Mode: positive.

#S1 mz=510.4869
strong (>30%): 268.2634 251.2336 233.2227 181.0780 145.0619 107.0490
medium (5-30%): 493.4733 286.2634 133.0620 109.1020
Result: Best ion formula, uncertain: C32H64NO3+. Another ion of the same compound would help confirm this. Much of the strong signal is not assigned to this ion. RT 11.3 min.

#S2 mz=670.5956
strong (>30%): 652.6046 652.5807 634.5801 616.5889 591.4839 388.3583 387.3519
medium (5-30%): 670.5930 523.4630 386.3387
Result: Best ion formula, uncertain: C40H80NO6+. RT 11.3 min.

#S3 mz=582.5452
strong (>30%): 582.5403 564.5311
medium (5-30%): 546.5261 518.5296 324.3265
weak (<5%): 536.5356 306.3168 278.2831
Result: Best ion formula, uncertain: C36H72NO4+. Another ion of the same compound would help confirm this. RT 11.3 min.

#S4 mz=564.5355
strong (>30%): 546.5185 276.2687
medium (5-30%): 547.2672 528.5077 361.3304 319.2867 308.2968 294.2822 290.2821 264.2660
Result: C36H70NO3+; most likely C36H69NO3 as [M+H]+. No structure assigned. RT 11.3 min.

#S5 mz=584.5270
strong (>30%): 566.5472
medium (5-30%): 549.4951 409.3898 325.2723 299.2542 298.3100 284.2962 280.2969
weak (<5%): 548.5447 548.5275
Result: Ion formula C35H70NO5+; adduct and structure open. This scan alone may not settle the call. Much of the strong signal is not assigned to this ion. RT 11.3 min.

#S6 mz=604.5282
strong (>30%): 604.5243 [C36H71NNaO4+ precursor] 263.1632
medium (5-30%): 475.2285 207.1001 [C10H16NaO3+] 177.1268 [C12H17O+]
weak (<5%): 531.2823 219.1357 [C12H20NaO2+] 163.0741 [C8H12NaO2+] 121.0651 [C8H9O+] 87.0450 [C4H7O2+]
Result: Likely the lipid Cer 36:1;O3 (C36H71NO4, [M+Na]+). Another ion of the same compound would help confirm this. Estimated probability 0.89. RT 11.3 min.

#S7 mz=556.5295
strong (>30%): 538.5189 [C34H68NO3+ (loss of H2O)]
medium (5-30%): 556.5289 [C34H70NO4+ precursor] 520.5101 [C34H66NO2+ (loss of 2 H2O)] 284.2941 [C18H38NO+] 272.2558 266.2834 [C18H36N+]
weak (<5%): 302.3016 254.2817
Result: Likely the lipid Cer 34:0;O3 (C34H69NO4, [M+H]+). Estimated probability 0.88. RT 11.4 min.

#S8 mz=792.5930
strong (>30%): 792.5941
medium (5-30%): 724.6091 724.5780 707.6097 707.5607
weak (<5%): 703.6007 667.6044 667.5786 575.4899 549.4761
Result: Ion formula C44H83NNaO9+; adduct and structure open. Another ion of the same compound would help confirm this. RT 11.4 min.

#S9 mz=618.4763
strong (>30%): 618.4786 [C34H68NO6S+ precursor] 600.4707 [C34H66NO5S+ (loss of H2O)] 352.2521 [C17H38NO4S+] 334.2431 [C17H36NO3S+] 283.2653 [C18H35O2+]
medium (5-30%): 601.3271 600.5267 255.2309 [C16H31O2+] 247.2035 201.1148
Result: C34H68NO6S+; most likely C34H67NO6S as [M+H]+. No structure assigned. Estimated probability 0.80. RT 11.4 min.

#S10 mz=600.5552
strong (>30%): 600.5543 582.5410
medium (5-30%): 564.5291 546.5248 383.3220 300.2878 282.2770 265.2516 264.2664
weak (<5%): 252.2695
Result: Best ion formula, uncertain: C36H74NO5+. Another ion of the same compound would help confirm this. RT 11.4 min.

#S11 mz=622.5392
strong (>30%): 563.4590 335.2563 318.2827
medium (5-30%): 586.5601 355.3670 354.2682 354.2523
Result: Best ion formula, uncertain: C38H72NO5+. RT 11.4 min.

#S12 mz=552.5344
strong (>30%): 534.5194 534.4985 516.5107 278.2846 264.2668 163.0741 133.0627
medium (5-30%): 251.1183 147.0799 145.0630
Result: Ion formula C35H70NO3+; adduct and structure open. This scan alone may not settle the call. RT 11.5 min.

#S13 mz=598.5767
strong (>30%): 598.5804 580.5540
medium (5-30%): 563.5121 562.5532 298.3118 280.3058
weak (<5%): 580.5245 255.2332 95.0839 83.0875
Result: Ion formula C37H76NO4+; adduct and structure open. Much of the strong signal is not assigned to this ion. RT 11.5 min.

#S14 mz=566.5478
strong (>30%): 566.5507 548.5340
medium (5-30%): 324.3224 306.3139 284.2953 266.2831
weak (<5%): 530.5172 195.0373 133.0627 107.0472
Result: Ion formula C36H72NO3+; adduct and structure open. This scan alone may not settle the call. RT 11.5 min.

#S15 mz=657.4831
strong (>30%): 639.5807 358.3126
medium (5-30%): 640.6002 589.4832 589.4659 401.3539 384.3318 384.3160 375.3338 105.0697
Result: Ion formula C39H70KO5+; adduct and structure open. Another ion of the same compound would help confirm this. Much of the strong signal is not assigned to this ion. RT 11.5 min.

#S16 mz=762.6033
strong (>30%): 762.6072 [C42H85NO8P+ precursor] 703.6183 667.6023
medium (5-30%): 745.3544 703.6401 685.6190 401.3484 386.3398 385.3272 184.0721 [C5H15NO4P+]
Result: Tentatively the lipid PC 34:0 (C42H84NO8P, [M+H]+). This scan alone may not settle the call. Estimated probability 0.70. RT 11.5 min.

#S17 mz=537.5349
strong (>30%): 537.5327 [C34H69N2O2+ precursor] 282.2779 [C18H36NO+]
medium (5-30%): 417.0323 299.3049 [C18H39N2O+] 299.2914 283.0468 282.0507 281.2916 281.0578 281.0468
Result: [M+H]+ of C34H68N2O2; a weak lead is N-[2-(hexadecanoylamino)ethyl]hexadecanamide, CCCCCCCCCCCCCCCC(=O)NCCNC(=O)CCCCCCCCCCCCCCC or something close to it. Likely class: Fatty Acyls. This scan alone may not settle the call. Estimated probability 0.69. RT 11.5 min.
Possible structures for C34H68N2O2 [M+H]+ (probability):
N-[2-(hexadecanoylamino)ethyl]hexadecanamide, CCCCCCCCCCCCCCCC(=O)NCCNC(=O)CCCCCCCCCCCCCCC: 0.69
other: 0.31

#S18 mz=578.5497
strong (>30%): 578.5453 [C37H72NO3+ precursor] 560.5610 560.5280 290.2838 [C20H36N+]
medium (5-30%): 548.5364 542.5388 273.2539 270.2793 [C17H36NO+] 108.0851 96.0863
Result: C37H72NO3+; most likely C37H71NO3 as [M+H]+. No structure assigned. This scan alone may not settle the call. Estimated probability 0.79. RT 11.5 min.

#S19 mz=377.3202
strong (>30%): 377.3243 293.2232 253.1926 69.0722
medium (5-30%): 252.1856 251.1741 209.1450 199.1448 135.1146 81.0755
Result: Best ion formula, uncertain: C28H41+. RT 11.5 min.

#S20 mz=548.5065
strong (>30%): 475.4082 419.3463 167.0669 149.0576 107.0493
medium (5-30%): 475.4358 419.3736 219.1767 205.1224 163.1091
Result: Ion formula C35H66NO3+; adduct and structure open. This scan alone may not settle the call. Much of the strong signal is not assigned to this ion. RT 11.5 min.

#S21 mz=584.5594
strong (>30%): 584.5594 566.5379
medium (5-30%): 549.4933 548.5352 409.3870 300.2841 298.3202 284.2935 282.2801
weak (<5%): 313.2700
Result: Best ion formula, uncertain: C36H74NO4+. Much of the strong signal is not assigned to this ion. RT 11.6 min.

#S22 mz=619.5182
strong (>30%): 416.3892 [C28H50NO+] 374.3461 332.2943 [C22H38NO+]
medium (5-30%): 601.4612 577.4577 416.3735 381.2920 [C25H37N2O+] 353.1406 334.2474 332.3195
Result: C41H67N2O2+; most likely C41H66N2O2 as [M+H]+. No structure assigned. Estimated probability 0.90. RT 11.6 min.
Possible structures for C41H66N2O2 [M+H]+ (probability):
CCCCCCCCCCCCCCCC(=O)N(C(=O)Nc1c(C(C)C)cccc1C(C)C)c1c(C(C)C)cccc1C(C)C (in silico): 0.16
other: 0.84

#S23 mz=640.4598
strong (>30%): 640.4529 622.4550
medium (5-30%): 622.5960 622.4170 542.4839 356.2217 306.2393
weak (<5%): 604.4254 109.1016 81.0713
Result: Neutral losses: H3PO4 to 542.4839. By mass alone: 81.0713 C6H9+. RT 11.6 min.

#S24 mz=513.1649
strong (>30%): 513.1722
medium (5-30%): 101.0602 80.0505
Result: Best ion formula, uncertain: C29H30KO6+. Another ion of the same compound would help confirm this. RT 11.6 min.

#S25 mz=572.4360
strong (>30%): 572.4389 [C28H62NO10+ precursor] 555.4158 [C28H59O10+ (loss of NH3)] 537.4826 299.2600 [C18H35O3+] 89.0606 [C4H9O2+]
medium (5-30%): 415.2477 313.2692 273.2425 [C16H33O3+] 133.0879 85.1020 [C6H13+]
Result: Best ion formula, uncertain: C28H62NO10+. Estimated probability 0.53. RT 11.6 min.

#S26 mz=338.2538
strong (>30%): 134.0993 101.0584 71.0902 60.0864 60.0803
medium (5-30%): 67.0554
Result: By mass alone: 67.0554 C5H7+, 60.0803 C3H10N+. RT 11.6 min.

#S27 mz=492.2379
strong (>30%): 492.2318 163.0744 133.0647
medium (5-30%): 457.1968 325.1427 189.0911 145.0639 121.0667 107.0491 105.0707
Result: By mass alone: 105.0707 C8H9+. RT 11.7 min.

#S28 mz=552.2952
strong (>30%): 325.1494 163.0752 [C10H11O2+] 147.0816 [C10H11O+] 145.0661 [C10H9O+] 133.0648 [C9H9O+] 121.0655 [C8H9O+] 107.0502 [C7H7O+]
medium (5-30%): 552.2914 [C32H42NO7+ precursor] 307.1360 105.0699 [C8H9+]
Result: Best ion formula, uncertain: C32H42NO7+. This scan alone may not settle the call. Estimated probability 0.74. RT 11.7 min.

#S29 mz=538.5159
strong (>30%): 300.2796 282.2778 [C18H36NO+]
medium (5-30%): 538.5236 [C34H68NO3+ precursor] 505.1104 418.0490 284.0500 283.2543 283.0447
weak (<5%): 417.0388 149.0585
Result: Ion formula C34H68NO3+; adduct and structure open. This scan alone may not settle the call. Estimated probability 0.94. RT 11.7 min.

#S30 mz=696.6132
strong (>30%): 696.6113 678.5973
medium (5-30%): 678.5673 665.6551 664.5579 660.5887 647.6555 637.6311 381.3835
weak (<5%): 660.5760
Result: Best ion formula, uncertain: C42H82NO6+. This scan alone may not settle the call. RT 11.7 min.

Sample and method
Source given for the study: unidentified soil organisms
MS platform: TripleTOF 5600
This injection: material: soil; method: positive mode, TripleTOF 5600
Study: Nitrogen deposition soil samples
MassIVE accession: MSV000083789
